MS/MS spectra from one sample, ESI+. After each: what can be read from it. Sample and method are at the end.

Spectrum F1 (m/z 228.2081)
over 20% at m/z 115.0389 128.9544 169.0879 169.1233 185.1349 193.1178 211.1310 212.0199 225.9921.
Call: Formula: undetermined. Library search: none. RT = 190 s

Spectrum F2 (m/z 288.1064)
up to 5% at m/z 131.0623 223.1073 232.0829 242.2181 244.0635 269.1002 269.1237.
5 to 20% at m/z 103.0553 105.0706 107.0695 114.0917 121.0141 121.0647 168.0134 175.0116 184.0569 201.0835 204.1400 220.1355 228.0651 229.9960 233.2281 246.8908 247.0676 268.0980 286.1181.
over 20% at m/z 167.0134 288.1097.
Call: By mass alone: 114.0917 C6H12NO+, 107.0695 C4H11O3+, 105.0706 C8H9+. Formula: undetermined. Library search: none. RT = 270 s

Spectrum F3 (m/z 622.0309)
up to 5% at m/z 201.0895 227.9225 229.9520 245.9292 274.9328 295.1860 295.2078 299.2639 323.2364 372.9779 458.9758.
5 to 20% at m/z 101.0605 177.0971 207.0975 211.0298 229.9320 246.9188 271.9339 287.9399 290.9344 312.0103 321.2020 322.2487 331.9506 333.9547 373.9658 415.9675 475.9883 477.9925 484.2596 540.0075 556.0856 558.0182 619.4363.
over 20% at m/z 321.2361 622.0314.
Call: By mass alone: 101.0605 C5H9O2+. Formula: undetermined. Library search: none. RT = 394 s

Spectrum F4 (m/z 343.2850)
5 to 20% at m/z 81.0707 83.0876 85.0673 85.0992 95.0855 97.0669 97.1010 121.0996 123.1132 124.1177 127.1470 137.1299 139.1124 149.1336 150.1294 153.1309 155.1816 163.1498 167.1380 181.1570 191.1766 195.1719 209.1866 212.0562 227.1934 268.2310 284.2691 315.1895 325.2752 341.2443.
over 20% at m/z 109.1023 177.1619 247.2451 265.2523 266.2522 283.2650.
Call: Tentative composition C20H39O4+. The call may need more than this one scan. RT = 428 s

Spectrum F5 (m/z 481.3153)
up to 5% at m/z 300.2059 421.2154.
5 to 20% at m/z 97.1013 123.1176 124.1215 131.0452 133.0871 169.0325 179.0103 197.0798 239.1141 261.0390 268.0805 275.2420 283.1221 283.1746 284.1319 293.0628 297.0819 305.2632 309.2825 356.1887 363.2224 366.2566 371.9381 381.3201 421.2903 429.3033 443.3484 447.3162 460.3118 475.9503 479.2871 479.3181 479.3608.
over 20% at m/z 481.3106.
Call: By mass alone: 123.1176 C9H15+, 97.1013 C7H13+. Formula: undetermined. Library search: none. RT = 438 s

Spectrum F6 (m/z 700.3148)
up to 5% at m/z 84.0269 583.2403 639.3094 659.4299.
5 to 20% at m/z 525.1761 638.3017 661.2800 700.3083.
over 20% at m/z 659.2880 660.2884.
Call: Formula: undetermined. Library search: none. RT = 441 s

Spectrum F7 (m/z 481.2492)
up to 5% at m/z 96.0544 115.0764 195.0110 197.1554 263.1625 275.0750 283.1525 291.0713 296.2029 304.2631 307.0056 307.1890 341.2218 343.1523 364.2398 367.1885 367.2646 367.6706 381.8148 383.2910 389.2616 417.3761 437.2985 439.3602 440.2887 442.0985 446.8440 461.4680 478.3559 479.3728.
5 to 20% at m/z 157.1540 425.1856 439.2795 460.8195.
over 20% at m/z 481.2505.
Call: Neutral losses: C4H8 to 425.1856. By mass alone: 115.0764 C6H11O2+. Formula: undetermined. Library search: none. RT = 463 s

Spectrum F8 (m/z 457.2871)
up to 5% at m/z 220.0762 309.3116 332.1726 357.2354 441.3279.
5 to 20% at m/z 85.0646 102.9863 107.0841 122.0289 161.1189 169.1616 184.0713 199.1525 202.9815 215.0684 230.1286 237.1087 290.1101 294.1543 329.1763 330.1750 346.1629 384.2585 402.1949 413.3059 417.2628 441.3629 442.2564 455.0556 455.3386.
over 20% at m/z 289.0970 [C16H18O3P+] 345.1624 [C20H26O3P+] 401.2245 [C24H34O3P+] 402.2330 [C24H35O3P+•] 455.2810 457.2862 [precursor].
Call: Tentative composition C28H42O3P+. Another ion of the same compound would help confirm this. RT = 470 s

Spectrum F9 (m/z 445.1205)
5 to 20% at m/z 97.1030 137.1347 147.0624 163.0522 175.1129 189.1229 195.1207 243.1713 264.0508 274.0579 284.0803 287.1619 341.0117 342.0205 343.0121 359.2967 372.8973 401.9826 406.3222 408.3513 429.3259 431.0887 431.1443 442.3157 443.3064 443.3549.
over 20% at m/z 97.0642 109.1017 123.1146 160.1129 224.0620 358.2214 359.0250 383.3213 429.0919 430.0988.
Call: By mass alone: 160.1129 C11H14N+, 109.1017 C8H13+. Formula: undetermined. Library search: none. RT = 480 s

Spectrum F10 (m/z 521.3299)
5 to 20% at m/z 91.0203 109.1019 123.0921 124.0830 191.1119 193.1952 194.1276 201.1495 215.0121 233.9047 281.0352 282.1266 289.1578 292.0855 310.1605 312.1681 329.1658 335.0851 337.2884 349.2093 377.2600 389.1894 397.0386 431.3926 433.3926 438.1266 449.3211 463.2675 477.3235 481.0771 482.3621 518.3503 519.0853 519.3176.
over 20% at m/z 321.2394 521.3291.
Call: By mass alone: 123.0921 C7H11N2+, 109.1019 C8H13+. Formula: undetermined. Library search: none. RT = 485 s

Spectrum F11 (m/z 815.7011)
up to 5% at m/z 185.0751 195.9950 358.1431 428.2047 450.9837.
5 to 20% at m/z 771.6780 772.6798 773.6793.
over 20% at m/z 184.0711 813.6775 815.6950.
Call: Tentative composition C47H96N2O6P+. This scan alone may not settle the call. Some main peaks are unassigned, so the spectrum may be mixed. RT = 514 s

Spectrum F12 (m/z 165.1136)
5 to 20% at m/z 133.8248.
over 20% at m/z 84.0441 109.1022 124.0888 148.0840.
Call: Formula: undetermined. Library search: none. RT = 537 s

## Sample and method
Sample origin: Homo sapiens
Acquired on: maXis
Dentition stage: Mixed
Material: saliva
Clinical group: severe dental caries
Method: C18 reverse phase, ESI positive, maXis
Extract: methanol-water (4:1)
Data set: Children Saliva
Keywords: Saliva Childhood Caries Health
